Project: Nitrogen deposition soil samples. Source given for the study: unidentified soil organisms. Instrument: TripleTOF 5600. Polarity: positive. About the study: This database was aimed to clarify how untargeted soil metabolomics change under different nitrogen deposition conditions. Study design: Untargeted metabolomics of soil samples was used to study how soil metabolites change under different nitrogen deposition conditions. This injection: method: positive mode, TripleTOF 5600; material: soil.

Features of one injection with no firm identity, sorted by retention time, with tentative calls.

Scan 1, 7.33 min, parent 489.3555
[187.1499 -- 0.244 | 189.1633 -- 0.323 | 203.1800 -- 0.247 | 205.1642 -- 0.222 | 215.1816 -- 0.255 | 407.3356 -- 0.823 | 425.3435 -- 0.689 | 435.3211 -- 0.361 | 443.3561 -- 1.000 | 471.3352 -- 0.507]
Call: Composition C30H49O5+; not identified further.

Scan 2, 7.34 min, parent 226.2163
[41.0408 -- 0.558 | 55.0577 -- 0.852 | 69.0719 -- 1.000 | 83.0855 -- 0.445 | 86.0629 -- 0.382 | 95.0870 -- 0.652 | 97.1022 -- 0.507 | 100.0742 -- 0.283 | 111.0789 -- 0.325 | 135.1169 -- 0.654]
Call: Composition C14H28NO+; not identified further. This scan alone may not settle the call. Much of the strong signal is not assigned to this ion.

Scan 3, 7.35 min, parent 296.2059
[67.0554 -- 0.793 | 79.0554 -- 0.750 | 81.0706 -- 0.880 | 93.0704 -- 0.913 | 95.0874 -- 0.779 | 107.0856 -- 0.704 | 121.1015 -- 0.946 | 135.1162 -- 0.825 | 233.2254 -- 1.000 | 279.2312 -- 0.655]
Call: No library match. Candidate ion formulas, none certain: C17H30NOS+ 0.36. By mass alone: 121.1015 C9H13+, 107.0856 C8H11+, 93.0704 C7H9+, 81.0706 C6H9+, 79.0554 C6H7+, 67.0554 C5H7+.

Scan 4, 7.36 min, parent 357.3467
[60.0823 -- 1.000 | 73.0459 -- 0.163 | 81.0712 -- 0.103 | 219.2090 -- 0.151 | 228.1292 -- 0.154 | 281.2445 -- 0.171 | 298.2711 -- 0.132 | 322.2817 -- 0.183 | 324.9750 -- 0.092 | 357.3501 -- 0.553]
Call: Best ion formula, uncertain: C21H45N2O2+. This scan alone may not settle the call.

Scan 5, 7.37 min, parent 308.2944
[55.0561 -- 0.485 | 67.0559 -- 0.570 | 69.0714 -- 0.546 | 81.0708 -- 1.000 = C6H9+ | 83.0864 -- 0.663 = C6H11+ | 95.0855 -- 0.614 = C7H11+ | 109.0996 -- 0.566 | 121.0996 -- 0.427 = C9H13+ | 123.1172 -- 0.451 = C9H15+ | 291.2692 -- 0.695 = C20H35O+]
Call: Ion C20H38NO+, likely [M+H]+ of C20H37NO; structure open.

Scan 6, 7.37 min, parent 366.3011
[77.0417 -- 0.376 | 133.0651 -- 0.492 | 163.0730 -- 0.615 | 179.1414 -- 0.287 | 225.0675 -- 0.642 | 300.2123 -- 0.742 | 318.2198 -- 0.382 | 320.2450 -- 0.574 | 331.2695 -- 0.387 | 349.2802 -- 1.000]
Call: Best ion formula, uncertain: C22H40NO3+. Much of the strong signal is not assigned to this ion.

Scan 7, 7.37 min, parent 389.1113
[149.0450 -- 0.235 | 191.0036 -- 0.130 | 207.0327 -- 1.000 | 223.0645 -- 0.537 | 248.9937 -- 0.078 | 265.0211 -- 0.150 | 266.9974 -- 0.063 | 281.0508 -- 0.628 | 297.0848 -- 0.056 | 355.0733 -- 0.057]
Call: Reads as siloxane background ion.

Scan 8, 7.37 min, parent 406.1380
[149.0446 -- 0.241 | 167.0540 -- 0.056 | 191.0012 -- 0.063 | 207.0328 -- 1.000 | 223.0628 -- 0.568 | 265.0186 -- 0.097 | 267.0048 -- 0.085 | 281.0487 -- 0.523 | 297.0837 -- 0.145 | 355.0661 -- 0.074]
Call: Reads as siloxane background ion.

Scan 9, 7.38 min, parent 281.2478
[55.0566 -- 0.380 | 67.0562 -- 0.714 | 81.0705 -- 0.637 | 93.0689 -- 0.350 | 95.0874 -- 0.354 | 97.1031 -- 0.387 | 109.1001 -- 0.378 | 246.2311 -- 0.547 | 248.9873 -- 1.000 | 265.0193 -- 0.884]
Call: Composition C18H33O2+; not identified further. Much of the strong signal is not assigned to this ion.

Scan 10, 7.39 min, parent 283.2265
[67.0557 -- 0.347 = C5H7+ | 69.0749 -- 0.132 | 79.0557 -- 0.234 = C6H7+ | 81.0712 -- 1.000 = C6H9+ | 85.0645 -- 0.196 = C5H9O+ | 95.0848 -- 0.619 = C7H11+ | 97.0948 -- 0.235 | 113.0917 -- 0.169 | 127.0759 -- 0.239 = C7H11O2+ | 135.1127 -- 0.185]
Call: Best ion formula, uncertain: C17H31O3+.

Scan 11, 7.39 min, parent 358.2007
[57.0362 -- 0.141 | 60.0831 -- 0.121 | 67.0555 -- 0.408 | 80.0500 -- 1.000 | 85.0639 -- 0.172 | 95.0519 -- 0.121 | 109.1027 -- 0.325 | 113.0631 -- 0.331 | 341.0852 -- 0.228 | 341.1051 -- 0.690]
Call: Best ion formula, uncertain: C21H28NO4+. This scan alone may not settle the call.

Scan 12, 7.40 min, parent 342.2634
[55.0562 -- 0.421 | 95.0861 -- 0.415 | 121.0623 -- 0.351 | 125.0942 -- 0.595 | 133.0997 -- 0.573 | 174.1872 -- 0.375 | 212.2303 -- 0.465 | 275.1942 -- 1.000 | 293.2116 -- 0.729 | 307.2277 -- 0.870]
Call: Best ion formula, uncertain: C19H36NO4+.

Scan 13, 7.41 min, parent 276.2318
[91.0546 -- 0.462 = C7H7+ | 105.0694 -- 0.632 = C8H9+ | 117.0694 -- 0.231 = C9H9+ | 119.0843 -- 1.000 = C9H11+ | 129.0688 -- 0.245 = C10H9+ | 133.1010 -- 0.443 = C10H13+ | 145.1007 -- 0.409 = C11H13+ | 147.1183 -- 0.229 = C11H15+ | 159.1185 -- 0.405 | 259.2110 -- 0.274]
Call: Best ion formula, uncertain: C18H30NO+.

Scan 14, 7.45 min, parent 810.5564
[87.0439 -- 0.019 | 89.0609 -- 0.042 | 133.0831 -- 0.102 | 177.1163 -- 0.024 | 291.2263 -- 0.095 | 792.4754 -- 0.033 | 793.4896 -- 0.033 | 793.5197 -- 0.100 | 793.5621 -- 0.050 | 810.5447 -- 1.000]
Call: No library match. No confident formula. By mass alone: 89.0609 C4H9O2+, 87.0439 C4H7O2+. Commonly read as 89.0609 (polyethylene glycol unit), though other structures fit.

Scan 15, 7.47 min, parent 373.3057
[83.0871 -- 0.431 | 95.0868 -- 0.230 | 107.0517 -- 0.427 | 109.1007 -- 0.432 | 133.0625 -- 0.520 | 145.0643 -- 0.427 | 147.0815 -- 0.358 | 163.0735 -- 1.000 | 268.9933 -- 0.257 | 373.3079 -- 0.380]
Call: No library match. No confident formula. By mass alone: 95.0868 C7H11+.

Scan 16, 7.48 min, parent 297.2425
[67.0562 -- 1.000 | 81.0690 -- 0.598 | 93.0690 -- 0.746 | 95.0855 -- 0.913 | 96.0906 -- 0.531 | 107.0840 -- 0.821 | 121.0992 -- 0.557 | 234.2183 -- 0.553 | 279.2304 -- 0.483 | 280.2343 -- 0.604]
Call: Composition C18H33O3+; not identified further. Much of the strong signal is not assigned to this ion.

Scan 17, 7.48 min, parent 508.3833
[95.0861 -- 0.076 = C7H11+ | 121.1049 -- 0.070 | 289.2561 -- 0.131 | 307.2613 -- 0.160 | 325.2802 -- 0.190 | 381.2893 -- 0.137 | 381.3058 -- 0.314 | 399.3140 -- 0.504 = C23H43O5+ | 473.3186 -- 0.213 | 473.3499 -- 1.000 = C26H49O7+]
Call: [M+NH4]+ of C26H50O8; a weak lead is bis(2,3-dihydroxypropyl) icosanedioate, O=C(CCCCCCCCCCCCCCCCCCC(=O)OCC(O)CO)OCC(O)CO or something close to it. This scan alone may not settle the call.
Chance of each structure for C26H50O8 [M+NH4]+: 0.40 bis(2,3-dihydroxypropyl) icosanedioate, O=C(CCCCCCCCCCCCCCCCCCC(=O)OCC(O)CO)OCC(O)CO; 0.05 O=C(CCCCCCCCCCCCCCCCCCC(=O)OC(CO)CO)OC(CO)CO (in silico); 0.03 bis(2,3-dihydroxypropyl) 2-ethyloctadecanedioate, CCC(CCCCCCCCCCCCCCCC(=O)OCC(O)CO)C(=O)OCC(O)CO; 0.52 something else

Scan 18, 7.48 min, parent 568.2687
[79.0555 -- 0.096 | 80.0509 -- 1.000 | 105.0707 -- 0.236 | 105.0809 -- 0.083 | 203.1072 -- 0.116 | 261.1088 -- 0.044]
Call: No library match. No confident formula. By mass alone: 105.0707 C8H9+, 80.0509 C5H6N+, 79.0555 C6H7+.

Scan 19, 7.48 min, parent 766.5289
[85.1019 -- 0.031 = C6H13+ (*CCCCCC) | 87.0431 -- 0.039 = C4H7O2+ | 133.0871 -- 0.087 = C6H13O3+ (*CCOCCOCCO) | 165.0872 -- 0.029 | 247.2053 -- 0.116 = C17H27O+ (*CCOc1ccc(CCCCCCCCC)cc1) | 291.2345 -- 0.081 | 353.2125 -- 0.028 = C23H29O3+ | 749.4972 -- 0.042 | 749.5142 -- 0.067 | 766.5306 -- 1.000 = precursor]
Call: Likely CCCCCCCCCc1ccc(OCCOCCOCCOCCOCCOCCOCCOCCOCCOCCOCCOCCO)cc1 (C39H72O13, [M+NH4]+).
Chance of each structure for C39H72O13 [M+NH4]+: 0.70 CCCCCCCCCc1ccc(OCCOCCOCCOCCOCCOCCOCCOCCOCCOCCOCCOCCO)cc1; 0.30 something else

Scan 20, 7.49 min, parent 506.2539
[105.0696 -- 1.000 = C8H9+ | 119.0496 -- 0.175 = C8H7O+ | 121.0670 -- 0.126 | 249.1131 -- 0.354 = C14H17O4+ | 293.0940 -- 0.138 | 369.1693 -- 0.099 = C22H25O5+ | 453.3546 -- 0.172 | 471.3577 -- 0.100 | 489.2296 -- 0.457 = C30H33O6+ | 489.3238 -- 0.127]
Call: Ion C30H36NO6+, likely [M+NH4]+ of C30H32O6; structure open.
Chance of each structure for C30H32O6 [M+NH4]+: 0.10 Cc1ccc(C2OCC(C3OC(c4ccc(C)cc4)OC4COC(c5ccc(C)cc5)OC43)O2)cc1; 0.90 something else

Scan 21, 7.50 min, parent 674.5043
[89.0590 -- 0.297 = C4H9O2+ | 99.1208 -- 0.060 | 133.0849 -- 0.363 = C6H13O3+ | 135.1158 -- 0.105 = C10H15+ | 177.1109 -- 0.160 = C8H17O4+ | 287.2582 -- 0.153 = C17H35O3+ | 348.2933 -- 0.952 | 603.4131 -- 0.295 | 657.4462 -- 0.077 | 657.4777 -- 1.000 = C33H69O12+]
Call: Ion C33H72NO12+, likely [M+NH4]+ of C33H68O12; structure open. This scan alone may not settle the call.
Chance of each structure for C33H68O12 [M+NH4]+: 0.41 CCCCCCCCCCCOCCOCCOCCOCCOCCOCCOCCOCCOCCOCCOCCO; 0.59 something else

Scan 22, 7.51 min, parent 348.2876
[105.0703 -- 0.166 = C8H9+ | 107.0479 -- 0.187 | 121.0643 -- 0.215 = C8H9O+ | 131.0790 -- 0.079 | 133.0642 -- 0.416 | 163.0691 -- 0.038 | 163.0782 -- 0.069 | 181.0858 -- 0.106 | 302.2432 -- 0.102 = C18H33NNaO+ | 348.2895 -- 1.000 = precursor]
Call: Best ion formula, uncertain: C20H39NNaO2+. This ion alone may not settle the call.

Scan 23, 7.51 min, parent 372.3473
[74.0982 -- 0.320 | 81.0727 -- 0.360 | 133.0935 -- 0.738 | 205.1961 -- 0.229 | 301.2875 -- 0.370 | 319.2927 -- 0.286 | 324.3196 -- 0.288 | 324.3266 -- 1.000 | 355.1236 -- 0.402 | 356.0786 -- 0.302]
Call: Best ion formula, uncertain: C22H46NO3+. Much of the strong signal is not assigned to this ion.

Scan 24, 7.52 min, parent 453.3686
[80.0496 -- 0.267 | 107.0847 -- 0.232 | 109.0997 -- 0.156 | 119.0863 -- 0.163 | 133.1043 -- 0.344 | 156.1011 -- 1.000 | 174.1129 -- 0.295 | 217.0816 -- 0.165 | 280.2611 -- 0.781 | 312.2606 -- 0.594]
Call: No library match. No confident formula. By mass alone: 119.0863 C9H11+, 80.0496 C5H6N+.

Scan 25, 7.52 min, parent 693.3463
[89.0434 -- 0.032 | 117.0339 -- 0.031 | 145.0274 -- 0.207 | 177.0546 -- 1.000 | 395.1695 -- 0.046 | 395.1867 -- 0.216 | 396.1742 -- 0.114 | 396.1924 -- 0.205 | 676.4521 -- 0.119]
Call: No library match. Candidate ion formulas, none certain: C36H53O13+ 0.18.

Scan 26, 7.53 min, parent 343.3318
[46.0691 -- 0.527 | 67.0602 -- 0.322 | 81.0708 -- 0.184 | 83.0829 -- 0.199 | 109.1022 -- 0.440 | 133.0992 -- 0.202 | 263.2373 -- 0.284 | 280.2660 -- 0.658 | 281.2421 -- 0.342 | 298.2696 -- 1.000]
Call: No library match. No confident formula. By mass alone: 109.1022 C8H13+, 81.0708 C6H9+.

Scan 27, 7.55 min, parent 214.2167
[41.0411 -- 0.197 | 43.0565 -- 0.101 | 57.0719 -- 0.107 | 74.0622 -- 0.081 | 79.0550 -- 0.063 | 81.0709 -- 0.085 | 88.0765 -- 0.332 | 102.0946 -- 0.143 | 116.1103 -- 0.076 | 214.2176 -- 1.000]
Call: Ion C13H28NO+, likely [M+H]+ of C13H27NO; structure open.

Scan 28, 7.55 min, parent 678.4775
[89.0608 -- 0.126 = C4H9O2+ | 133.0869 -- 0.093 = C6H13O3+ | 147.0799 -- 0.024 = C10H11O+ | 177.1118 -- 0.076 = C8H17O4+ | 247.2019 -- 0.041 | 291.2323 -- 0.142 = C19H31O2+ | 309.1909 -- 0.023 = C14H29O7+ | 535.3345 -- 0.055 | 661.4482 -- 0.380 = C35H65O11+ | 678.4739 -- 1.000 = precursor]
Call: Best ion formula, uncertain: C35H68NO11+. This scan alone may not settle the call.
Chance of each structure for C35H64O11 [M+NH4]+: 0.30 CCCCCCCCCc1ccc(OCCOCCOCCOCCOCCOCCOCCOCCOCCOCCO)cc1; 0.04 CC(C)CCCCCCc1ccc(OCCOCCOCCOCCOCCOCCOCCOCCOCCOCCO)cc1; 0.03 CCCCCCCCCc1ccccc1OCCOCCOCCOCCOCCOCCOCCOCCOCCOCCO; 0.63 something else

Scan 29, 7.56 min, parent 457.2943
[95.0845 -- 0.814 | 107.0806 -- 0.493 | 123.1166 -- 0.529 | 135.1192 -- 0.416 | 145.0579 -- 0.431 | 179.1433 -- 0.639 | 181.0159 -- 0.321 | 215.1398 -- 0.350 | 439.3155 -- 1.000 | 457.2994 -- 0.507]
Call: Best ion formula, uncertain: C28H41O5+. This scan alone may not settle the call.

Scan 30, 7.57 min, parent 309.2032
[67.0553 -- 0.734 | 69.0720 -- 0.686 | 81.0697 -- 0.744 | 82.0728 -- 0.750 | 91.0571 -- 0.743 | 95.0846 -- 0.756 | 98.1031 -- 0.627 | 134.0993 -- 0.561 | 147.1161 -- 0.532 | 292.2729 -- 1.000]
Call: Composition C16H30NaO4+; not identified further. This ion alone may not settle the call.

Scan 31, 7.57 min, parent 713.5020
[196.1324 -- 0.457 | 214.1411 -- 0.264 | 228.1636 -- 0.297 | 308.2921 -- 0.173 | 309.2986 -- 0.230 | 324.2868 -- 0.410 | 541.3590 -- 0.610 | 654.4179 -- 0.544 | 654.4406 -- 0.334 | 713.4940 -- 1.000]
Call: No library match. No confident formula.

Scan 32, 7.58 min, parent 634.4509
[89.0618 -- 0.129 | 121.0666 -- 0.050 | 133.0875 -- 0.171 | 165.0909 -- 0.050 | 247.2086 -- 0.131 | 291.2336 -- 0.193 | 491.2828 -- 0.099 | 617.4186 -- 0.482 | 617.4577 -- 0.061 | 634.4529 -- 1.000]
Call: Composition C33H64NO10+; not identified further.

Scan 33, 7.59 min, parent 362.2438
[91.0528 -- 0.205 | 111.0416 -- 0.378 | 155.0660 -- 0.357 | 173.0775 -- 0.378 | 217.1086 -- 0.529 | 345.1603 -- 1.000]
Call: Best ion formula, uncertain: C20H37KNO2+. This ion alone may not settle the call. Much of the strong signal is not assigned to this ion.

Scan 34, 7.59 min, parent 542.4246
[85.1019 -- 0.124 = C6H13+ | 89.0591 -- 0.392 = C4H9O2+ | 133.0899 -- 0.308 | 177.1104 -- 0.160 | 243.2346 -- 0.232 | 524.3401 -- 0.097 | 525.3718 -- 0.194 | 525.4022 -- 0.710 = C27H57O9+ | 525.4306 -- 0.097 | 542.4301 -- 1.000 = precursor]
Call: Best ion formula, uncertain: C27H60NO9+. The call may need more than this one scan.
